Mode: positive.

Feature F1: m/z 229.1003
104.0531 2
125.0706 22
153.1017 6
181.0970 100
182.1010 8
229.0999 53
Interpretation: [M+H]+ of C10H16N2O2S; a weak lead is cyclo(methionylpropyl), CSCCC1NC(=O)C2CCCN2C1=O or something close to it. Retention time: 103 s.
Peak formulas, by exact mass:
- 125.0706 C6H9N2O+ (C4H8OS lost)
- 153.1017 C8H13N2O+ (C2H4OS lost)
- 181.0970 C9H13N2O2+ (CH4S lost)
- 229.0999 precursor
Candidates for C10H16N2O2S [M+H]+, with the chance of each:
- 0.60 cyclo(methionylpropyl), CSCCC1NC(=O)C2CCCN2C1=O
- 0.40 not listed

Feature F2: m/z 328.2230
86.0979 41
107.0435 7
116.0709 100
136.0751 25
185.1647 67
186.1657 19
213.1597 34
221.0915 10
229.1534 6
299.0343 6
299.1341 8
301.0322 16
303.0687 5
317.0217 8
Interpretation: C16H30N3O4+; most likely C16H29N3O4 as [M+H]+. No structure assigned. This scan alone may not settle the call. Retention time: 105 s.
Peak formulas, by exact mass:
- 116.0709 C5H10NO2+
- 136.0751 C8H10NO+ (C8H20N2O3 lost)
- 185.1647 C10H21N2O+ (C6H9NO3 lost)
- 213.1597 C11H21N2O2+ (C5H9NO2 lost)
- 229.1534 C11H21N2O3+ (C5H9NO lost)
Candidates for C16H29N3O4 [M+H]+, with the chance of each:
- 0.16 Ile-Val-Pro, CCC(C)C(N)C(=O)NC(C(=O)N1CCCC1C(=O)O)C(C)C
- 0.13 Leu-Val-Pro, CC(C)CC(N)C(=O)NC(C(=O)N1CCCC1C(=O)O)C(C)C
- 0.12 Val-Ile-Pro, CCC(C)C(NC(=O)C(N)C(C)C)C(=O)N1CCCC1C(=O)O
- 0.10 Val-Leu-Pro, CC(C)CC(NC(=O)C(N)C(C)C)C(=O)N1CCCC1C(=O)O
- 0.49 not listed

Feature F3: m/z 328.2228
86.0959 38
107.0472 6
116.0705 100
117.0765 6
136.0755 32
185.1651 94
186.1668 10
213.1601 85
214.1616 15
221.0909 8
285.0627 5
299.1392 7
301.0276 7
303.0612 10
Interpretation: [M+H]+ of C16H29N3O4; a weak lead is Ile-Val-Pro, CCC(C)C(N)C(=O)NC(C(=O)N1CCCC1C(=O)O)C(C)C or something close to it. Retention time: 105 s.
Peak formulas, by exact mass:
- 86.0959 C5H12N+
- 116.0705 C5H10NO2+
- 136.0755 C8H10NO+ (C8H20N2O3 lost)
- 185.1651 C10H21N2O+ (C6H9NO3 lost)
- 213.1601 C11H21N2O2+ (C5H9NO2 lost)
Candidates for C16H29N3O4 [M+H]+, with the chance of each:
- 0.17 Val-Leu-Pro, CC(C)CC(NC(=O)C(N)C(C)C)C(=O)N1CCCC1C(=O)O
- 0.11 Val-Ile-Pro, CCC(C)C(NC(=O)C(N)C(C)C)C(=O)N1CCCC1C(=O)O
- 0.09 Ile-Val-Pro, CCC(C)C(N)C(=O)NC(C(=O)N1CCCC1C(=O)O)C(C)C
- 0.07 Leu-Val-Pro, CC(C)CC(N)C(=O)NC(C(=O)N1CCCC1C(=O)O)C(C)C
- 0.56 not listed

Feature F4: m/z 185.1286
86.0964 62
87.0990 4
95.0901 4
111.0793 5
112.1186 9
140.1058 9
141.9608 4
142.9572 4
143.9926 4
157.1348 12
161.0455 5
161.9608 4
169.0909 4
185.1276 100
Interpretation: C9H17N2O2+; most likely C9H16N2O2 as [M+H]+. No structure assigned. Retention time: 106 s.
Peak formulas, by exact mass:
- 86.0964 C5H12N+ (C4H5NO2 lost)
- 111.0793 C7H11O+ (C2H6N2O lost)
- 140.1058 C8H14NO+ (CH3NO lost)
- 185.1276 precursor
Candidates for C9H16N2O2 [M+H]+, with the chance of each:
- 0.14 3-methyl-6-(2-methylpropyl)piperazine-2,5-dione, CC(C)CC1NC(=O)C(C)NC1=O
- 0.06 3-[(2S)-Butan-2-yl]-6-methylpiperazine-2,5-dione, CCC(C)C1NC(=O)C(C)NC1=O
- 0.04 3-(2-methylpropyl)-1,4-diazepane-2,5-dione, CC(C)CC1NC(=O)CCNC1=O
- 0.76 not listed

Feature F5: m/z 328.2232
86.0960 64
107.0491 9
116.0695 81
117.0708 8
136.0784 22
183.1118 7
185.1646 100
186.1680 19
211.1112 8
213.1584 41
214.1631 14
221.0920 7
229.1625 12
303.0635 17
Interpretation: [M+H]+ of C16H29N3O4; a weak lead is Ile-Val-Pro, CCC(C)C(N)C(=O)NC(C(=O)N1CCCC1C(=O)O)C(C)C or something close to it. Retention time: 106 s.
Peak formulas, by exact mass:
- 86.0960 C5H12N+
- 107.0491 C7H7O+
- 116.0695 C5H10NO2+
- 183.1118 C9H15N2O2+ (C7H15NO2 lost)
- 185.1646 C10H21N2O+ (C6H9NO3 lost)
- 213.1584 C11H21N2O2+ (C5H9NO2 lost)
Candidates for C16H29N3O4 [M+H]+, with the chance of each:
- 0.17 Val-Leu-Pro, CC(C)CC(NC(=O)C(N)C(C)C)C(=O)N1CCCC1C(=O)O
- 0.11 Val-Ile-Pro, CCC(C)C(NC(=O)C(N)C(C)C)C(=O)N1CCCC1C(=O)O
- 0.09 Ile-Val-Pro, CCC(C)C(N)C(=O)NC(C(=O)N1CCCC1C(=O)O)C(C)C
- 0.07 Leu-Val-Pro, CC(C)CC(N)C(=O)NC(C(=O)N1CCCC1C(=O)O)C(C)C
- 0.56 not listed

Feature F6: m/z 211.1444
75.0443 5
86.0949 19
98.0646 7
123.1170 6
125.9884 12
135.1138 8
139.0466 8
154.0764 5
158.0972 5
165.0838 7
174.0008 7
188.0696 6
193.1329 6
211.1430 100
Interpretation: C11H19N2O2+; most likely C11H18N2O2 as [M+H]+. No structure assigned. Retention time: 108 s.

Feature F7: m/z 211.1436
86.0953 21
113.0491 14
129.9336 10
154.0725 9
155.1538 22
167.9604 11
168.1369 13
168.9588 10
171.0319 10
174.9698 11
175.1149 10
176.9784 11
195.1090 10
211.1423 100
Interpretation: C11H19N2O2+; most likely C11H18N2O2 as [M+H]+. No structure assigned. Retention time: 109 s.

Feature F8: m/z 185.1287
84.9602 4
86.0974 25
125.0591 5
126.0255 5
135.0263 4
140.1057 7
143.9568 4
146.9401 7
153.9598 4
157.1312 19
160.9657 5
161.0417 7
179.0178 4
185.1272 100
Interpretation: Ion formula probably C9H17N2O2+. Retention time: 110 s.

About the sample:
Organism listed for the study: Homo sapiens
Acquired on: maXis
This injection: strain: Gardnerella vaginalis JCP7719; medium: tryptic soy broth; method: C18 reverse phase, positive ESI, maXis Impact HD; material: culture supernatant; setting: anaerobic; extract: SPE, 100% methanol elution
Data set: HMP cultures full set
